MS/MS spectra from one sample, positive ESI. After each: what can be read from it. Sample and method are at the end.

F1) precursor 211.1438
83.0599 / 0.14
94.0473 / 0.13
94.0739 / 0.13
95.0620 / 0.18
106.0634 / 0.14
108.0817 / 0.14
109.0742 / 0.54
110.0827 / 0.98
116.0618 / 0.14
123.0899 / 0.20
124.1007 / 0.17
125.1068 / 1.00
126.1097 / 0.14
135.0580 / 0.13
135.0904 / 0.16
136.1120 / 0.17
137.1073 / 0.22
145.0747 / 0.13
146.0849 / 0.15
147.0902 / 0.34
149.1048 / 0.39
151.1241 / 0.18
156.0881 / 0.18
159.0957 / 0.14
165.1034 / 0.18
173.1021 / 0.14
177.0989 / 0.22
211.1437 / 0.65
Neutral losses: C2H5NO2 to 136.1120. Small ions: 137.1073 C8H13N2+, 136.1120 C9H14N+, 125.1068 C7H13N2+, 108.0817 C7H10N+, 83.0599 C4H7N2+. No formula scored well. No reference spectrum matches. Retention 2.1 min.

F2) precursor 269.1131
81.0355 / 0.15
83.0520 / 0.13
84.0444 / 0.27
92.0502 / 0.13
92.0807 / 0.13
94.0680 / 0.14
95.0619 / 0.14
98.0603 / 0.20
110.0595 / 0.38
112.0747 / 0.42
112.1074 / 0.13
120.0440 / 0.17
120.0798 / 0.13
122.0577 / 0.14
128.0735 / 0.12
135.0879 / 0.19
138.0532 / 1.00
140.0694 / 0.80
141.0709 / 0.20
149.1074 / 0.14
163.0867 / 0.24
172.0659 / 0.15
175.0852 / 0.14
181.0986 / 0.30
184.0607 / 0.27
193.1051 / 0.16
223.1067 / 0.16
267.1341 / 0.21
C12H17N2O5+; most likely C12H16N2O5 as [M+H]+. No structure assigned. Confidence 0.84. Retention 2.2 min.
Fragment ions: 84.0444: C4H6NO+; 92.0502: C6H6N+; 98.0603: C5H8NO+; 110.0595: C6H8NO+; 112.0747: C6H10NO+; 120.0440: C7H6NO+; 120.0798: C8H10N+; 140.0694: C7H10NO2+; 149.1074: C9H13N2+; 163.0867: C9H11N2O+; 175.0852: C10H11N2O+; 184.0607: C8H10NO4+; 223.1067: C11H15N2O3+

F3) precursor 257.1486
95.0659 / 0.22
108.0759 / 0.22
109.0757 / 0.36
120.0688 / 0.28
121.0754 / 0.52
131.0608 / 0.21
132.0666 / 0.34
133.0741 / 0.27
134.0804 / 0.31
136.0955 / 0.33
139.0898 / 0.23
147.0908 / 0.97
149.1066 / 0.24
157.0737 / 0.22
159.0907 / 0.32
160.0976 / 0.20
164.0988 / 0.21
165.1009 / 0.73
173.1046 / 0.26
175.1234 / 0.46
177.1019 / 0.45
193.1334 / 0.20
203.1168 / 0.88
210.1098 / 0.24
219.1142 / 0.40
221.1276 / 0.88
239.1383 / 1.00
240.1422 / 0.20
Ion formula probably C12H21N2O4+. Confidence 0.54. Retention 2.4 min.
Fragment ions: 109.0757: C6H9N2+; 120.0688: C7H8N2+•; 121.0754: C7H9N2+; 131.0608: C8H7N2+; 132.0666: C5H10NO3+; 134.0804: C5H12NO3+; 136.0955: C5H14NO3+; 147.0908: C9H11N2+; 149.1066: C9H13N2+; 159.0907: C10H11N2+; 160.0976: C7H14NO3+; 165.1009: C9H13N2O+; 175.1234: C11H15N2+; 177.1019: C10H13N2O+; 193.1334: C11H17N2O+; 203.1168: C12H15N2O+; 221.1276: C12H17N2O2+; 239.1383: C12H19N2O3+

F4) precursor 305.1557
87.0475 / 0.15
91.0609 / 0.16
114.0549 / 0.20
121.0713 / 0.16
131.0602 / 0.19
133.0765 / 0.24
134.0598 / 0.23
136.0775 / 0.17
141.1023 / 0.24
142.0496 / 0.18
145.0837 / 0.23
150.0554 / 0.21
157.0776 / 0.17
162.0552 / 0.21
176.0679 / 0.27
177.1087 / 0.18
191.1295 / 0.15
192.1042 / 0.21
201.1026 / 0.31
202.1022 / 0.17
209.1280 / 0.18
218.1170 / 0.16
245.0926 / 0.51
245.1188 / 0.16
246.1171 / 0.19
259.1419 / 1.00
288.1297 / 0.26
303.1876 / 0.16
Neutral losses: NH3 to 288.1297. No formula scored well. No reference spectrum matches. Retention 2.5 min.

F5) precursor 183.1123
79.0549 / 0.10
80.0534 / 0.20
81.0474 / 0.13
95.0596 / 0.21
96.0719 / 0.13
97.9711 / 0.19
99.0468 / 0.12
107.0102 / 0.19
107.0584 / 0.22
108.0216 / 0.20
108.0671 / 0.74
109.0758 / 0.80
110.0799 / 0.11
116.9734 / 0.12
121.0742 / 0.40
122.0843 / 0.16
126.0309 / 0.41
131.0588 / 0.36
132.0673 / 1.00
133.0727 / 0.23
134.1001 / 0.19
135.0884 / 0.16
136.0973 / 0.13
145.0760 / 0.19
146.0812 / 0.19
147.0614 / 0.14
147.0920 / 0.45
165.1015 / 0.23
C9H15N2O2+; most likely C9H14N2O2 as [M+H]+. No structure assigned. Retention 2.7 min.

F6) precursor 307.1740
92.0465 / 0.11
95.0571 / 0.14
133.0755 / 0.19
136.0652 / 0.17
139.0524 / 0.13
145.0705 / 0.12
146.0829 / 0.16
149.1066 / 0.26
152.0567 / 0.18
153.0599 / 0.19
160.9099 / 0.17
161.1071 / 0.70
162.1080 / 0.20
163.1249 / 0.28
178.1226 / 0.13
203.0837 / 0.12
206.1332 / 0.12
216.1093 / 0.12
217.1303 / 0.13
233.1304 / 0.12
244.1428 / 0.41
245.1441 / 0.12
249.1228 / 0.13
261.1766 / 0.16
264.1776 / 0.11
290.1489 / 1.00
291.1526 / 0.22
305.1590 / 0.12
Neutral losses: NH3 to 290.1489, C3H9NO2 to 216.1093. Tentative formulas, best first: C15H23N4O3+ (score 0.52, explains 56%). Top candidate: [M+H]+ of C15H22N4O3. Assuming C15H23N4O3+: peaks explained: 290.1489 C15H20N3O3+, 249.1228 C13H17N2O3+, 244.1428 C14H18N3O+, 217.1303 C8H17N4O3+, 178.1226 C11H16NO+, 161.1071 C10H13N2+, 149.1066 C9H13N2+, 133.0755 C8H9N2+. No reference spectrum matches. Retention 2.9 min.

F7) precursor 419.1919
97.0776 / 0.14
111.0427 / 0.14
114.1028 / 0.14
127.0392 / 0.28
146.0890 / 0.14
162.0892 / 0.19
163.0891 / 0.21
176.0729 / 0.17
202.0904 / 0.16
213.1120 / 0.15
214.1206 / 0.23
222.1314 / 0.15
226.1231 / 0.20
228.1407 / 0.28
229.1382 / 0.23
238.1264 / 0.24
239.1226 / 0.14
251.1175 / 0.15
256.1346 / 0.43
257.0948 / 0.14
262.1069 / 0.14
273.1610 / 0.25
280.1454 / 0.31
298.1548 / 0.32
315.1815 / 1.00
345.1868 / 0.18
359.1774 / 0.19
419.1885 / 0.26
No formula scored well. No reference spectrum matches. Retention 3.0 min.

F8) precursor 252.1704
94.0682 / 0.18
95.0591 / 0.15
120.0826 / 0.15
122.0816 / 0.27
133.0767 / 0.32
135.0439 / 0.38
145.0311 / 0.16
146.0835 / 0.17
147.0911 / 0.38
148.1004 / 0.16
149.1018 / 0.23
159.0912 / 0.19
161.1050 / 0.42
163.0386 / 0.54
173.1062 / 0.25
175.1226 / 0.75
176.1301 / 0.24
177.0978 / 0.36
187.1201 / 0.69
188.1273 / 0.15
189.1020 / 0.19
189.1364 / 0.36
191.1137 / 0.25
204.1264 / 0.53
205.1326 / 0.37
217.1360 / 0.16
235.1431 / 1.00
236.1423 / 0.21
Neutral losses: NH3 to 235.1431. Small ions: 147.0911 C9H11N2+. No formula scored well. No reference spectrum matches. Retention 3.0 min.

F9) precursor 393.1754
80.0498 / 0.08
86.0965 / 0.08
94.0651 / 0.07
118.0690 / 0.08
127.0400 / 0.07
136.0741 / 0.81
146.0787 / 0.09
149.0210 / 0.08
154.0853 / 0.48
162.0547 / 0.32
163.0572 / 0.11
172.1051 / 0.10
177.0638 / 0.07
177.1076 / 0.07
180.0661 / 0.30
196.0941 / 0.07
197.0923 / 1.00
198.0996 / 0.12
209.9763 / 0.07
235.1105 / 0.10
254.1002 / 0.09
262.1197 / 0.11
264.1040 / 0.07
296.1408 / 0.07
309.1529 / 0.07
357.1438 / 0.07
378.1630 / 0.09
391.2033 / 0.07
The ion at 197.0923 would be the monomer if this is a proton-bound dimer. Small ions: 94.0651 C6H8N+, 86.0965 C5H12N+, 80.0498 C5H6N+. No formula scored well. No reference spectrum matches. Retention 3.0 min.

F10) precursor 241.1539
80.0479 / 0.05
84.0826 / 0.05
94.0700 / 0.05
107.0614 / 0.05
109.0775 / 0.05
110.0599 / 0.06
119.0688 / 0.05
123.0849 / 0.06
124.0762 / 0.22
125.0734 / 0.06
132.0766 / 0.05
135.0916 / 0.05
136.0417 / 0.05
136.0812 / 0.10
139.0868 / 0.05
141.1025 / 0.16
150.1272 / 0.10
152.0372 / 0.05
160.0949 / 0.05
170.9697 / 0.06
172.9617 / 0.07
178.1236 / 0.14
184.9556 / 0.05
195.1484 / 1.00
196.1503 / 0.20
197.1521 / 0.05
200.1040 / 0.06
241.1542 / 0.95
C12H21N2O3+; most likely C12H20N2O3 as [M+H]+. No structure assigned. Class: Carboxylic acids and derivatives. Confidence 0.73. Retention 3.2 min.
Fragment ions: 107.0614: C6H7N2+; 110.0599: C6H8NO+; 124.0762: C7H10NO+; 135.0916: C8H11N2+; 139.0868: C7H11N2O+; 141.1025: C7H13N2O+; 150.1272: C10H16N+; 178.1236: C11H16NO+; 195.1484: C11H19N2O+; 241.1542: C12H21N2O3+ precursor

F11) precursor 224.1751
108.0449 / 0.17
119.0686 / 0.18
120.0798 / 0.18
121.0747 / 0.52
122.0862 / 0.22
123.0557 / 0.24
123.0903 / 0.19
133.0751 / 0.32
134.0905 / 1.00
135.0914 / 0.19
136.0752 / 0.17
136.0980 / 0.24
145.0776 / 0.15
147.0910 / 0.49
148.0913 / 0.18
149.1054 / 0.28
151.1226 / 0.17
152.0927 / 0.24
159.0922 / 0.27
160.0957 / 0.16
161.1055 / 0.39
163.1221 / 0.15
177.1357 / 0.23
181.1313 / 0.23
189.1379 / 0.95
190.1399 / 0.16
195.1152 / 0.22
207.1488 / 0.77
Neutral losses: NH3 to 207.1488, H2O + NH3 to 189.1379. Small ions: 151.1226 C9H15N2+, 108.0449 C6H6NO+. No formula scored well. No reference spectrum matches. Retention 3.4 min.

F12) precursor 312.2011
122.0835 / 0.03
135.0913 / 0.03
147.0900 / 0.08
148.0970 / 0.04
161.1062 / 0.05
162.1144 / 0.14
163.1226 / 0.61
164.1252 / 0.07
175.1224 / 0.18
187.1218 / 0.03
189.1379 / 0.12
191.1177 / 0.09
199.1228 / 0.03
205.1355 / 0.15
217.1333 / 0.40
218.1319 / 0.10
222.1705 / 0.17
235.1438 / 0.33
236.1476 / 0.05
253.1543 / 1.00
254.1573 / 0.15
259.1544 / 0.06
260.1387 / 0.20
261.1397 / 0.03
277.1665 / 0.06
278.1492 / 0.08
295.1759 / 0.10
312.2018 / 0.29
Ion formula probably C14H26N5O3+. Confidence 0.59. Retention 3.4 min.
Fragment ions: 161.1062: C10H13N2+; 162.1144: C10H14N2+•; 163.1226: C10H15N2+; 175.1224: C11H15N2+; 189.1379: C12H17N2+; 191.1177: C11H15N2O+; 217.1333: C13H17N2O+; 222.1705: C11H20N5+; 235.1438: C13H19N2O2+; 253.1543: C13H21N2O3+; 259.1544: C14H19N4O+; 277.1665: C14H21N4O2+; 295.1759: C14H23N4O3+; 312.2018: C14H26N5O3+ precursor

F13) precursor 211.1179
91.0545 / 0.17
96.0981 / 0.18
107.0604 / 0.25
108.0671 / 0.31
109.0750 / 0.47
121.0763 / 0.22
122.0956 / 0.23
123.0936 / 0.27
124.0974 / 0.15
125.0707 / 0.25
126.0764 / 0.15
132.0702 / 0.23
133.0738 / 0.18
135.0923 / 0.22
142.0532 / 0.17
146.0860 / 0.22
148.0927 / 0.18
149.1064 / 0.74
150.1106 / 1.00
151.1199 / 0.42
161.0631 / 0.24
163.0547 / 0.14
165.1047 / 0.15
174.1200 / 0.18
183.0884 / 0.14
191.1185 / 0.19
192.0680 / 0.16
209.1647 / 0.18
No formula scored well. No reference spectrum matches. Retention 3.5 min.

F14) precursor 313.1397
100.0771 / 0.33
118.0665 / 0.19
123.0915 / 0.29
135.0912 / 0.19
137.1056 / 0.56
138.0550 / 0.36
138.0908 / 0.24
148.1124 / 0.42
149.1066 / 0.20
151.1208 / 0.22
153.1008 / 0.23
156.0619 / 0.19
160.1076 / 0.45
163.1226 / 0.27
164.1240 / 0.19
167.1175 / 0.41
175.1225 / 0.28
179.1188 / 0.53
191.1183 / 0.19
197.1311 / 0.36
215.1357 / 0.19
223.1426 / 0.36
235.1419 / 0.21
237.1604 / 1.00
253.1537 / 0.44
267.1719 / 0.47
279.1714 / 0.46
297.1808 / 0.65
Small ions: 163.1226 C10H15N2+, 148.1124 C10H14N+, 135.0912 C8H11N2+, 123.0915 C7H11N2+. No formula scored well. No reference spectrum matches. Retention 3.5 min.

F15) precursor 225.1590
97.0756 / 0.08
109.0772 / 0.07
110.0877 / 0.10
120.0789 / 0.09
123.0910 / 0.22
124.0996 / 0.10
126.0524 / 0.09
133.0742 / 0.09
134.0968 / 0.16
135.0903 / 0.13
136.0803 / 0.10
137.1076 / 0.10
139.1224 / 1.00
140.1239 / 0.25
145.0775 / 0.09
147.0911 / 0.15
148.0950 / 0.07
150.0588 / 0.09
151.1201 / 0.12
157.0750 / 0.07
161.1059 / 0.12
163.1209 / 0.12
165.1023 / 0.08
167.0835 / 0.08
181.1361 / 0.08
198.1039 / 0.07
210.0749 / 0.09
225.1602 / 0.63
Ion formula probably C12H21N2O2+. This scan alone may not settle the call. Confidence 0.80. Retention 3.7 min.
Fragment ions: 97.0756: C5H9N2+; 123.0910: C7H11N2+; 134.0968: C9H12N+; 137.1076: C8H13N2+; 139.1224: C8H15N2+; 147.0911: C9H11N2+; 161.1059: C10H13N2+; 165.1023: C9H13N2O+; 225.1602: C12H21N2O2+ precursor

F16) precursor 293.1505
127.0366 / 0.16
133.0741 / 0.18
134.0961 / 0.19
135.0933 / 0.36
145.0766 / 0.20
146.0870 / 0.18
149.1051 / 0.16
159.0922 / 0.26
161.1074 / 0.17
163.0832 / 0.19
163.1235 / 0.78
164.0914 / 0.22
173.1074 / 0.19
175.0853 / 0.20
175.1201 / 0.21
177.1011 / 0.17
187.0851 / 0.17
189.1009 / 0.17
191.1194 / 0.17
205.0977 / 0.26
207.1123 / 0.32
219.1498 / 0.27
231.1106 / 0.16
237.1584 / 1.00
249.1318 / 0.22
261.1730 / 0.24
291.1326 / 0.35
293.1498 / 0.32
Neutral losses: C2H2O3 to 219.1498, C5H8O4 to 161.1074. Small ions: 134.0961 C9H12N+. No formula scored well. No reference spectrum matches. Retention 3.8 min.

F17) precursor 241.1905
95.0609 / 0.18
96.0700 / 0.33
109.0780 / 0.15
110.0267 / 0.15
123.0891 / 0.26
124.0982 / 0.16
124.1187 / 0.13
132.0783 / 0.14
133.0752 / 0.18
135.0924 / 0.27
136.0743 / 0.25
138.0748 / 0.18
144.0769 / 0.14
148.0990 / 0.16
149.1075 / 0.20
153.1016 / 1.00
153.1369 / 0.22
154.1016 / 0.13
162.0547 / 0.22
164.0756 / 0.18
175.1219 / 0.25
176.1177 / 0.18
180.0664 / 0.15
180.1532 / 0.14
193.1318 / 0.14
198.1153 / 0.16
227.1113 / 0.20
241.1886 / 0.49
C13H25N2O2+; most likely C13H24N2O2 as [M+H]+. No structure assigned. Some main peaks are unassigned, so the spectrum may be mixed. Retention 4.2 min.

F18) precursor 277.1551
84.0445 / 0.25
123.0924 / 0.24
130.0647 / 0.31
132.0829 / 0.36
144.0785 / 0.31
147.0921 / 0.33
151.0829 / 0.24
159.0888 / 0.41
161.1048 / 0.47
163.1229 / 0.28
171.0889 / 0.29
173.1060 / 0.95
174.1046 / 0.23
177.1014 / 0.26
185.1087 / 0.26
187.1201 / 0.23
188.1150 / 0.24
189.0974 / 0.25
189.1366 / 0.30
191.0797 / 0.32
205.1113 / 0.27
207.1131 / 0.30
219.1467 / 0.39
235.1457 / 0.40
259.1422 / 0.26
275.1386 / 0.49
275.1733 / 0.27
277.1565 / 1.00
Ion formula probably C15H21N2O3+. Confidence 0.63. Retention 4.3 min.
Fragment ions: 84.0445: C4H6NO+; 123.0924: C7H11N2+; 130.0647: C9H8N+; 147.0921: C9H11N2+; 163.1229: C10H15N2+; 173.1060: C11H13N2+; 174.1046: C12H14O+•; 177.1014: C10H13N2O+; 207.1131: C11H15N2O2+; 235.1457: C13H19N2O2+; 259.1422: C15H19N2O2+; 277.1565: C15H21N2O3+ precursor

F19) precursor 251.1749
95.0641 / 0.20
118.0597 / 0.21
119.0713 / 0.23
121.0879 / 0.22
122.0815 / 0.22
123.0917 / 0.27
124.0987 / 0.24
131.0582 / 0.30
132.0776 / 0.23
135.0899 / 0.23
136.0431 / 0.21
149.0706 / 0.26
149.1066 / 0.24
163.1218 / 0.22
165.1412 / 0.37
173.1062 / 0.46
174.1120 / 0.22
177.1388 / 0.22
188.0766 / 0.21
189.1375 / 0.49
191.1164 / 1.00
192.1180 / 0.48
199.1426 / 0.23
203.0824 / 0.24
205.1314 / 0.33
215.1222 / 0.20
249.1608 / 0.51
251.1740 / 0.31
Small ions: 123.0917 C7H11N2+. Tentative formulas, best first: C14H23N2O2+ (score 0.31, explains 58%). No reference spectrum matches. Retention 4.3 min.

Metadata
Organism: Solanum tuberosum
Acquired on: maXis Impact
Run details: strain: Purple Majesty; treatment: Chips; material: potato tuber; method: C18 reversed-phase, positive polarity, maXis Impact; flesh color: Purple
Project: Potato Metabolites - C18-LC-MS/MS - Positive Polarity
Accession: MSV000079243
